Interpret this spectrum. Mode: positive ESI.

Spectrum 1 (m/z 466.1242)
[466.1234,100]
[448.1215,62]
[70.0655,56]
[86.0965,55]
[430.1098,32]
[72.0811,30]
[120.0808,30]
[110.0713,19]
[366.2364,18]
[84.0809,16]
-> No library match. No confident formula. Small ions: 120.0808 C8H10N+, 110.0713 C5H8N3+, 86.0965 C5H12N+, 84.0809 C5H10N+, 72.0811 C4H10N+, 70.0655 C4H8N+. Commonly read as 120.0808 (phenylalanine immonium), 110.0713 (histidine immonium), 86.0965 (leucine or isoleucine immonium), though other structures fit. RT = 192 s

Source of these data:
Sample origin: Homo sapiens
MS platform: Q Exactive
Preparation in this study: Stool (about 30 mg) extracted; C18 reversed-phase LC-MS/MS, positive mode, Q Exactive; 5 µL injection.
Study design: Human stool samples from people with inflammatory bowel disease were analysed by untargeted LC-MS/MS in positive mode. The set includes solvent blanks, washes, standard mixes and a QC.
Sample metadata: method: C18 reversed-phase, positive mode, Q Exactive; material: feces; clinical group: inflammatory bowel disease
Data set: SEED - Hyperbaric
Keywords: stool
